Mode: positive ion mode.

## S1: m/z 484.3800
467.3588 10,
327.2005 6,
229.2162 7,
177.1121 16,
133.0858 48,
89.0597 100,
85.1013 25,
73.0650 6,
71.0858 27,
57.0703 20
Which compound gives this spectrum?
[M+NH4]+ of C24H50O8; a weak lead is CCCCCCCCCCOCCOCCOCCOCCOCCOCCOCCO or something close to it. Class: Organooxygen compounds. RT = 313 s.
Structure candidates for C24H50O8 [M+NH4]+, most likely first: CCCCCCCCCCOCCOCCOCCOCCOCCOCCOCCO, p=68%; other, p=32%
Peak assignments: m/z 467.3588 C24H51O8+ (NH3 lost); m/z 327.2005 C14H31O8+ (C10H23N lost); m/z 229.2162 C14H29O2+; m/z 177.1121 C8H17O4+; m/z 133.0858 C6H13O3+; m/z 89.0597 C4H9O2+; m/z 85.1013 C6H13+; m/z 73.0650 C4H9O+; m/z 71.0858 C5H11+; m/z 57.0703 C4H9+

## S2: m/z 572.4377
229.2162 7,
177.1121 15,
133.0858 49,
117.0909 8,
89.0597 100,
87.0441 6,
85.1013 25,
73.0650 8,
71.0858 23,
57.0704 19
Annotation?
[M+NH4]+ of C28H58O10; a weak lead is CCCCCCCCCCOCCOCCOCCOCCOCCOCCOCCOCCOCCO or something close to it. Class: Organooxygen compounds. RT = 312 s.
Structure candidates for C28H58O10 [M+NH4]+, most likely first: CCCCCCCCCCOCCOCCOCCOCCOCCOCCOCCOCCOCCO, p=54%; CC(C)CCCCCCCOCCOCCOCCOCCOCCOCCOCCOCCOCCO, p=4%; other, p=42%
Peak assignments: m/z 229.2162 C14H29O2+; m/z 177.1121 C8H17O4+; m/z 133.0858 C6H13O3+; m/z 117.0909 C6H13O2+; m/z 89.0597 C4H9O2+; m/z 87.0441 C4H7O2+; m/z 85.1013 C6H13+; m/z 73.0650 C4H9O+; m/z 71.0858 C5H11+; m/z 57.0704 C4H9+

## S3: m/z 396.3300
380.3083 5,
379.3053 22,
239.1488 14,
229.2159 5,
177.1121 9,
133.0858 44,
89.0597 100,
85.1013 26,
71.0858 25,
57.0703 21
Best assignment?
[M+NH4]+ of C20H42O6; a weak lead is 2-[2-[2-[2-(2-decoxyethoxy)ethoxy]ethoxy]ethoxy]ethanol, CCCCCCCCCCOCCOCCOCCOCCOCCO or something close to it. Class: Organooxygen compounds. RT = 313 s.
Structure candidates for C20H42O6 [M+NH4]+, most likely first: 2-[2-[2-[2-(2-decoxyethoxy)ethoxy]ethoxy]ethoxy]ethanol, CCCCCCCCCCOCCOCCOCCOCCOCCO, p=53%; CCCCC(C)CCCCOCCOCCOCCOCCOCCO, p=6%; CCCCCCC(C)CCOCCOCCOCCOCCOCCO, p=5%; CC(C)CCCCCCCOCCOCCOCCOCCOCCO, p=4%; CCCCCC(C)CCCOCCOCCOCCOCCOCCO, p=4%; other, p=28%
Peak assignments: m/z 379.3053 C20H43O6+ (NH3 lost); m/z 239.1488 C10H23O6+ (C10H23N lost); m/z 177.1121 C8H17O4+; m/z 133.0858 C6H13O3+; m/z 89.0597 C4H9O2+; m/z 85.1013 C6H13+; m/z 71.0858 C5H11+; m/z 57.0703 C4H9+

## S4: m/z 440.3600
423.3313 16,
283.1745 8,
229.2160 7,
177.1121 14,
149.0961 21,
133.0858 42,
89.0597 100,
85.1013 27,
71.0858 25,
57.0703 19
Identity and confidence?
[M+NH4]+ of C22H46O7; a weak lead is CCCCCCCCCCOCCOCCOCCOCCOCCOCCO or something close to it. Class: Organooxygen compounds. RT = 313 s.
Structure candidates for C22H46O7 [M+NH4]+, most likely first: CCCCCCCCCCOCCOCCOCCOCCOCCOCCO, p=62%; CC(C)CCCCCCCOCCOCCOCCOCCOCCOCCO, p=6%; other, p=32%
Peak assignments: m/z 423.3313 C22H47O7+ (NH3 lost); m/z 283.1745 C12H27O7+ (C10H23N lost); m/z 229.2160 C14H29O2+; m/z 177.1121 C8H17O4+; m/z 149.0961 C10H13O+; m/z 133.0858 C6H13O3+; m/z 89.0597 C4H9O2+; m/z 85.1013 C6H13+; m/z 71.0858 C5H11+; m/z 57.0703 C4H9+

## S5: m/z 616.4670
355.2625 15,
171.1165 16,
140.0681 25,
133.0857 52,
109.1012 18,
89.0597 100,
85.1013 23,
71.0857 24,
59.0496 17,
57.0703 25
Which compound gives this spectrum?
Ion formula probably C30H66NO11+. A better scan would help confirm this. RT = 313 s.
Structure candidates for C30H62O11 [M+NH4]+, most likely first: CCCCCCCCCCOCCOCCOCCOCCOCCOCCOCCOCCOCCOCCO, p=25%; CCCCCCCCCCCCOOCCOCCOCCOCCOCCOCCOCCOCCOCCO, p=3%; other, p=72%
Peak assignments: m/z 171.1165 C13H15+; m/z 133.0857 C6H13O3+; m/z 109.1012 C8H13+; m/z 89.0597 C4H9O2+; m/z 85.1013 C6H13+; m/z 71.0857 C5H11+; m/z 59.0496 C3H7O+; m/z 57.0703 C4H9+

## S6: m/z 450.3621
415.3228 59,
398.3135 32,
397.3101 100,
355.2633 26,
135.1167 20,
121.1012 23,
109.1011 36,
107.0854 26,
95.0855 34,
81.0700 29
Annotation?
Small ions: 135.1167 C10H15+, 109.1011 C8H13+, 107.0854 C8H11+, 95.0855 C7H11+, 81.0700 C6H9+. RT = 313 s

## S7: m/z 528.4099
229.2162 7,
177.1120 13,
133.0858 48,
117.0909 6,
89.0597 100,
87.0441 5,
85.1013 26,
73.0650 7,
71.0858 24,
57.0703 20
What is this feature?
[M+NH4]+ of C26H54O9; probably CCCCCCCCCCOCCOCCOCCOCCOCCOCCOCCOCCO or a near isomer. Class: Organooxygen compounds. RT = 312 s.
Structure candidates for C26H54O9 [M+NH4]+, most likely first: CCCCCCCCCCOCCOCCOCCOCCOCCOCCOCCOCCO, p=71%; other, p=29%
Peak assignments: m/z 229.2162 C14H29O2+; m/z 177.1120 C8H17O4+; m/z 133.0858 C6H13O3+; m/z 117.0909 C6H13O2+; m/z 89.0597 C4H9O2+; m/z 87.0441 C4H7O2+; m/z 85.1013 C6H13+; m/z 73.0650 C4H9O+; m/z 71.0858 C5H11+; m/z 57.0703 C4H9+

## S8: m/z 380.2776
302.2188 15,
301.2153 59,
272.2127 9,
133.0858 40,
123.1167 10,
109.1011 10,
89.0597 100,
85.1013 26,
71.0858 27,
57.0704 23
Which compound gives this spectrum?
C22H38NO4+; most likely C22H34O4 as [M+NH4]+. No structure assigned. Class: Prenol lipids. RT = 313 s.
Peak assignments: m/z 301.2153 C20H29O2+ (C2H9NO2 lost); m/z 123.1167 C9H15+; m/z 109.1011 C8H13+; m/z 85.1013 C6H13+; m/z 71.0858 C5H11+; m/z 57.0704 C4H9+

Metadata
Organism or sample type: Rattus norvegicus
MS platform: Q Exactive
Preparation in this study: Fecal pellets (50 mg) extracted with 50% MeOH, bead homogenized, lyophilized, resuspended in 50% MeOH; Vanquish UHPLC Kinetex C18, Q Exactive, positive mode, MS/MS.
Material: feces
Dataset: ONR RatStudy
Keywords: Sleep Deprivation
